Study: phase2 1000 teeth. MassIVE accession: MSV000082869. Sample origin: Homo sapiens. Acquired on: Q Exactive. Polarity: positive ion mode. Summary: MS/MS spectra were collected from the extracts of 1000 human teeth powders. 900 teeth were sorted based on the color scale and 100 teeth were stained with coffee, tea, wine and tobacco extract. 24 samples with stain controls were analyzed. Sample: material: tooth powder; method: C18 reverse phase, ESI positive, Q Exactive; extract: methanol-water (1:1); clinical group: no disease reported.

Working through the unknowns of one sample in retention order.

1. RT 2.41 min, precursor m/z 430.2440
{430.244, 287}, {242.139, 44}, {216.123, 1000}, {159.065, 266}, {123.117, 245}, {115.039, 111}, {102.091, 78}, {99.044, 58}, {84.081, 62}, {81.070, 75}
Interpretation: [M+H]+ of C21H35NO8, probably COC(=O)CCC(=O)OCCN1C(C)(C)CC(OC(=O)CCC(=O)OC)CC1(C)C. Estimated probability 0.78.
Peak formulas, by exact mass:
- 430.244 C21H36NO8+ (precursor)
- 242.139 C12H20NO4+ loss of C9H16O4
- 216.123 C10H18NO4+
- 159.065 C7H11O4+
- 123.117 C9H15+
- 115.039 C5H7O3+
- 102.091 C5H12NO+
- 99.044 C5H7O2+
- 84.081 C5H10N+ tetrahydropyridinium (piperidine type)
- 81.070 C6H9+
Candidates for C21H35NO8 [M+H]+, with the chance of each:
- COC(=O)CCC(=O)OCCN1C(C)(C)CC(OC(=O)CCC(=O)OC)CC1(C)C 78%
- something else 22%

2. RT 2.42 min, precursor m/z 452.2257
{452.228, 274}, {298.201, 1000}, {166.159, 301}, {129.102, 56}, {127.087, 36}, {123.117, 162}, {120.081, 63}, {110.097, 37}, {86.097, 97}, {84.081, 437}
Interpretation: [M+Na]+ of C21H35NO8; best candidate, uncertain: COC(=O)CCC(=O)OCCN1C(C)(C)CC(OC(=O)CCC(=O)OC)CC1(C)C. Estimated probability 0.51.
Peak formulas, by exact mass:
- 452.228 C21H35NNaO8+ (precursor)
- 298.201 C16H28NO4+ loss of C5H7NaO4
- 166.159 C11H20N+
- 123.117 C9H15+
- 120.081 C8H10N+
- 86.097 C5H12N+
- 84.081 C5H10N+
Candidates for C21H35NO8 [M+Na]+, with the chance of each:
- COC(=O)CCC(=O)OCCN1C(C)(C)CC(OC(=O)CCC(=O)OC)CC1(C)C 51%
- something else 49%

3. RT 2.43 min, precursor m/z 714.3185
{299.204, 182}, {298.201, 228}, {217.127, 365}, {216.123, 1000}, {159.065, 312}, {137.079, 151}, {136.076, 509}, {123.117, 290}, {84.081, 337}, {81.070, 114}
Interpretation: C34H45N6O11+; most likely C34H44N6O11 as [M+H]+. No structure assigned. The selected precursor is its M+1 isotope peak. Estimated probability 0.84.

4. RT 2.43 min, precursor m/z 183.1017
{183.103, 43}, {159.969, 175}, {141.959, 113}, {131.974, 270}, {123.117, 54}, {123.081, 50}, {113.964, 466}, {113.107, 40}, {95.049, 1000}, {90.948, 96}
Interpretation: Tentative composition C10H15O3+. May be an in-source fragment.

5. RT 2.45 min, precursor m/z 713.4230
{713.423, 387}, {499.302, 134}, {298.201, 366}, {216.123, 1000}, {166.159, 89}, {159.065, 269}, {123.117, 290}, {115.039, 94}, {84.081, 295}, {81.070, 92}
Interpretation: Tentative composition C36H61N2O12+. Estimated probability 0.67.
Peak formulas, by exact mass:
- 713.423 C36H61N2O12+ (precursor)
- 499.302 C25H43N2O8+
- 298.201 C16H28NO4+
- 216.123 C10H18NO4+
- 166.159 C11H20N+
- 159.065 C7H11O4+
- 123.117 C9H15+
- 115.039 C5H7O3+
- 84.081 C5H10N+
- 81.070 C6H9+

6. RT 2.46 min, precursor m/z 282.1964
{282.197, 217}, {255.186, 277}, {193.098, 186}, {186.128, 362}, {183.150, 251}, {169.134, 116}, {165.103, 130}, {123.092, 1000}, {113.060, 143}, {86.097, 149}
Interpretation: Composition C18H24N3+; not identified further. A better scan would help confirm this. Estimated probability 0.94.
Peak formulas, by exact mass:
- 282.197 C18H24N3+ (precursor)
- 255.186 C17H23N2+ loss of HCN
- 186.128 C13H16N+ loss of C5H8N2
- 123.092 C7H11N2+ loss of C11H13N
- 86.097 C5H12N+ loss of C13H12N2

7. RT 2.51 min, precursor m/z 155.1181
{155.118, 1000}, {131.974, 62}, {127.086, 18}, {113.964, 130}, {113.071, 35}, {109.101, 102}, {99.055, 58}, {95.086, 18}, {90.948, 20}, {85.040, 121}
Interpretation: Tentative composition C8H15N2O+. Another ion of the same compound would help confirm this.

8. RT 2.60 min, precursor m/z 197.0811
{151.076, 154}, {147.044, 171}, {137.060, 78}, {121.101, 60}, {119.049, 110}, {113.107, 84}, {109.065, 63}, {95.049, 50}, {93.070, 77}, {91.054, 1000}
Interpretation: C10H13O4+; most likely C10H12O4 as [M+H]+. No structure assigned. Estimated probability 0.78.
Peak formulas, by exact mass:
- 151.076 C9H11O2+ loss of CH2O2
- 147.044 C9H7O2+ loss of CH6O2
- 137.060 C8H9O2+ loss of C2H4O2
- 119.049 C8H7O+ loss of C2H6O3
- 109.065 C7H9O+ loss of C3H4O3
- 95.049 C6H7O+ loss of C4H6O3
- 93.070 C7H9+ loss of C3H4O4
- 91.054 C7H7+ loss of C3H6O4

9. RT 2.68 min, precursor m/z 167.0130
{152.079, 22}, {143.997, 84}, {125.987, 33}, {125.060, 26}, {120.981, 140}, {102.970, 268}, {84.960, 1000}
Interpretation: Likely inorganic or metal-containing ion. Estimated probability 0.80.

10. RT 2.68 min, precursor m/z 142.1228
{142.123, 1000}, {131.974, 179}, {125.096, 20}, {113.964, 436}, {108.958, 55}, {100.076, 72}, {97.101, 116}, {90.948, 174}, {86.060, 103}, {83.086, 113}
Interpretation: Tentative composition C8H16NO+.

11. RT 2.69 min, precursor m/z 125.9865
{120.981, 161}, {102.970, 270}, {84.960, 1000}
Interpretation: Reads as calcium adduct ion (CaC3H4NO2+). Estimated probability 0.65.

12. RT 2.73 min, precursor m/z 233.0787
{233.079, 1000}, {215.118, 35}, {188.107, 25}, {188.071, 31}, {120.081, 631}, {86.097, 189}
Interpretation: Small ions: 86.097 C5H12N+.

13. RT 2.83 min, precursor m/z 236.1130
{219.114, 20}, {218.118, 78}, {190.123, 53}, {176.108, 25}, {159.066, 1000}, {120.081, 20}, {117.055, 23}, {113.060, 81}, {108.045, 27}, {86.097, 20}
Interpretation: [M+NH4]+ of C9H14O6, probably triacetin, CC(=O)OCC(COC(C)=O)OC(C)=O. Estimated probability 0.88.
Peak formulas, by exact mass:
- 159.066 C7H11O4+ loss of C2H7NO2
- 113.060 C6H9O2+ loss of C3H9NO4
Candidates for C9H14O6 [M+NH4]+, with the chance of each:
- triacetin, CC(=O)OCC(COC(C)=O)OC(C)=O 88%
- something else 12%

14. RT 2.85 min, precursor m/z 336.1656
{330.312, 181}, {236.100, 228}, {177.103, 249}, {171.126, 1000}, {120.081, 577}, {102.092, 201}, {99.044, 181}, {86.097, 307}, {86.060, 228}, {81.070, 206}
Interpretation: Composition C14H26NO8+; not identified further. A better scan would help confirm this. Estimated probability 0.98.
Peak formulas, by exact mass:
- 99.044 C5H7O2+
- 81.070 C6H9+

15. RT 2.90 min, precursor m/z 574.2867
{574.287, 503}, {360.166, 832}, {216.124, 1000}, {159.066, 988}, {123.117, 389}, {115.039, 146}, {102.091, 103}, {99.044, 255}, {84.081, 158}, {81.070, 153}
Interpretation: Tentative composition C27H44NO12+. Estimated probability 0.78.
Peak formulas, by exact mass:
- 574.287 C27H44NO12+ (precursor)
- 360.166 C16H26NO8+
- 216.124 C10H18NO4+
- 159.066 C7H11O4+
- 123.117 C9H15+
- 115.039 C5H7O3+
- 102.091 C5H12NO+
- 99.044 C5H7O2+
- 84.081 C5H10N+
- 81.070 C6H9+

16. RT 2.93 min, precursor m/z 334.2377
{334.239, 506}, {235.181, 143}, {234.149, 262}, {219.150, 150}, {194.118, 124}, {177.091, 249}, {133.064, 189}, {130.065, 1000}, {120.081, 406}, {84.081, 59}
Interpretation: Tentative composition C20H32NO3+. Estimated probability 0.69.
Peak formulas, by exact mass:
- 334.239 C20H32NO3+ (precursor)
- 234.149 C14H20NO2+ loss of C6H12O
- 194.118 C11H16NO2+ loss of C9H16O
- 177.091 C11H13O2+ loss of C9H19NO
- 133.064 C9H9O+
- 130.065 C9H8N+
- 120.081 C8H10N+
- 84.081 C5H10N+

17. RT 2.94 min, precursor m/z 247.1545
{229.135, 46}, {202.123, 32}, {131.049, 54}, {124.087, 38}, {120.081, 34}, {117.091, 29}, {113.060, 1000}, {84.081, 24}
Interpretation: C12H23O5+; most likely C12H22O5 as [M+H]+. No structure assigned. Estimated probability 0.76.
Peak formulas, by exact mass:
- 131.049 C9H7O+ loss of C3H16O4
- 113.060 C6H9O2+ loss of C6H14O3
Candidates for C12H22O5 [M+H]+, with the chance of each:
- 2-[2-(2-ethoxyethoxy)ethoxy]ethyl 2-methylprop-2-enoate, C=C(C)C(=O)OCCOCCOCCOCC 10%
- 2-[2-(2-ethoxyethoxy)ethoxy]ethyl cyclopropanecarboxylate, CCOCCOCCOCCOC(=O)C1CC1 3%
- something else 87%

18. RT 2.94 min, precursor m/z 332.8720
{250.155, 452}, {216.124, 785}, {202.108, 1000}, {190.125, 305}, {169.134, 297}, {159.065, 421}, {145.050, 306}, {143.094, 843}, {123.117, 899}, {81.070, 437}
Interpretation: Small ions: 123.117 C9H15+, 81.070 C6H9+.

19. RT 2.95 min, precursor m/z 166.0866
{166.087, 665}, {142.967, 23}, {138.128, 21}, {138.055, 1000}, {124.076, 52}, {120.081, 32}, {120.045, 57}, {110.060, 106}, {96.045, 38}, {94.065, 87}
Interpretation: [M+H]+ of C9H11NO2; best candidate, uncertain: benzocaine, CCOC(=O)c1ccc(N)cc1. Estimated probability 0.67.
Peak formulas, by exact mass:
- 166.087 C9H12NO2+ (precursor)
- 138.055 C7H8NO2+ loss of C2H4
- 124.076 C7H10NO+ loss of C2H2O
- 120.045 C7H6NO+ loss of C2H6O
- 110.060 C6H8NO+ loss of C3H4O
- 94.065 C6H8N+ loss of C3H4O2
Candidates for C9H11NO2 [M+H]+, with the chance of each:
- benzocaine, CCOC(=O)c1ccc(N)cc1 67%
- Ethyl 3-aminobenzoate, CCOC(=O)c1cccc(N)c1 10%
- something else 23%

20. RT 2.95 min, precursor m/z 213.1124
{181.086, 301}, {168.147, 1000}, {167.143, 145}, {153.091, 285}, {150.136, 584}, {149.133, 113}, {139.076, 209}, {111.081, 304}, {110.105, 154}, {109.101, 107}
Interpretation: Composition C11H17O4+; not identified further. A better scan would help confirm this.

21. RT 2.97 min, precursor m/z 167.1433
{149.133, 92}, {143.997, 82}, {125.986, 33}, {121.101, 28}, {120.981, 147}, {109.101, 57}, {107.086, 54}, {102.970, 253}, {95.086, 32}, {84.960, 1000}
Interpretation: Composition C11H19O+; not identified further. Much of the strong signal is not assigned to this ion.

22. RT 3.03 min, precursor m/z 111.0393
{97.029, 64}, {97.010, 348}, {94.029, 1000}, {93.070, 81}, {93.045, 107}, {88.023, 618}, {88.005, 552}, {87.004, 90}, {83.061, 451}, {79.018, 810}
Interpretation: No confident match or formula.

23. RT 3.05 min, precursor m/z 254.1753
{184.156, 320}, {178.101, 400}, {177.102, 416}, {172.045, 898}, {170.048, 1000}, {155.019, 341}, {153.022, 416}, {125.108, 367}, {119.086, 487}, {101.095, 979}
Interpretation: Composition C14H24NO3+; not identified further. A better scan would help confirm this. Much of the strong signal is not assigned to this ion.

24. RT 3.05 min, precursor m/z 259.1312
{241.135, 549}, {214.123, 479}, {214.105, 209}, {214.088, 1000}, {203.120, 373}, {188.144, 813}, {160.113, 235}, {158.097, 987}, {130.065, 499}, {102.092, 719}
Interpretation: Small ions: 102.092 C5H12NO+.

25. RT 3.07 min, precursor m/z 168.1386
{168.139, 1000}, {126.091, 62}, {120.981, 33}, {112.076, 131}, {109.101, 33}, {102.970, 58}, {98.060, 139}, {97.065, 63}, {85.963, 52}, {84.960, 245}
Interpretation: Composition C10H18NO+; not identified further. A better scan would help confirm this. Estimated probability 0.96.
Peak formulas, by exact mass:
- 168.139 C10H18NO+ (precursor)
- 126.091 C7H12NO+ loss of C3H6
- 112.076 C6H10NO+ loss of C4H8
- 109.101 C8H13+ loss of C2H5NO
- 98.060 C5H8NO+ loss of C5H10
- 97.065 C6H9O+ loss of C4H9N

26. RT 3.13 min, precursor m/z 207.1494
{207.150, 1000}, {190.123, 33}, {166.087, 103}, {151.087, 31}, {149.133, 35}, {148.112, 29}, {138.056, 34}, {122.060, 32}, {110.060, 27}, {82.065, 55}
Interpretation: Tentative composition C12H19N2O+. Estimated probability 0.58.
Peak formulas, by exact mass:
- 207.150 C12H19N2O+ (precursor)
- 190.123 C12H16NO+ loss of NH3
- 151.087 C8H11N2O+ loss of C4H8
- 149.133 C11H17+ loss of CH2N2O
- 148.112 C10H14N+ loss of C2H5NO
- 122.060 C7H8NO+ loss of C5H11N
- 110.060 C6H8NO+ loss of C6H11N
- 82.065 C5H8N+ loss of C7H11NO

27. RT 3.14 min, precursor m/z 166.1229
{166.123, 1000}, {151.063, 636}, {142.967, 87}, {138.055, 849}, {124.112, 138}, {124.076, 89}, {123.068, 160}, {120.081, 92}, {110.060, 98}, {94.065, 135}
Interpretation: Composition C10H16NO+; not identified further.

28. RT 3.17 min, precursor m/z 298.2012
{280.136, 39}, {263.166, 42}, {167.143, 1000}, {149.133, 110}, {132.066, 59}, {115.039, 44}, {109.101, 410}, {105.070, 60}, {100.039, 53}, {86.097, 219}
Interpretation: Tentative composition C16H28NO4+. Estimated probability 0.85.
Peak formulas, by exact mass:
- 167.143 C11H19O+ loss of C5H9NO3
- 149.133 C11H17+ loss of C5H11NO4
- 132.066 C5H10NO3+ loss of C11H18O
- 115.039 C5H7O3+ loss of C11H21NO
- 109.101 C8H13+ loss of C8H15NO4
- 105.070 C8H9+ loss of C8H19NO4
- 100.039 C4H6NO2+ loss of C12H22O2
- 86.097 C5H12N+

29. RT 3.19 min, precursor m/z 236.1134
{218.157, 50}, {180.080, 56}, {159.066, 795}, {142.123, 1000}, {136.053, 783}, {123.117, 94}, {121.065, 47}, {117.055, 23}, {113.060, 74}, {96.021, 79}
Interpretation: Composition C9H18NO6+; not identified further. A better scan would help confirm this. Estimated probability 0.95.
Peak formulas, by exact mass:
- 159.066 C7H11O4+ loss of C2H7NO2
- 136.053 C8H8O2+•
- 121.065 C8H9O+ loss of CH9NO5
- 113.060 C6H9O2+ loss of C3H9NO4

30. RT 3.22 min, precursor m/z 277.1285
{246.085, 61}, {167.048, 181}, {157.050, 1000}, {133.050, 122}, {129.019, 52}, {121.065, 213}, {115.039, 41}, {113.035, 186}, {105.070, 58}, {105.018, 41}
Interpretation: [M+H]+ of C12H20O7, probably Triethyl citrate, CCOC(=O)CC(O)(CC(=O)OCC)C(=O)OCC. Likely class: Carboxylic acids and derivatives. Estimated probability 0.80.
Peak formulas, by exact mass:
- 157.050 C7H9O4+ loss of C5H12O3
- 133.050 C5H9O4+ loss of C7H12O3
- 129.019 C5H5O4+ loss of C7H16O3
- 121.065 C8H9O+ loss of C4H12O6
- 105.070 C8H9+ loss of C4H12O7
- 105.018 C3H5O4+ loss of C9H16O3
Candidates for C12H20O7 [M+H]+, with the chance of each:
- Triethyl citrate, CCOC(=O)CC(O)(CC(=O)OCC)C(=O)OCC 80%
- diethyl 3-hydroxy-3-(2-methoxyacetyl)pentanedioate, CCOC(=O)CC(O)(CC(=O)OCC)C(=O)COC 4%
- something else 16%
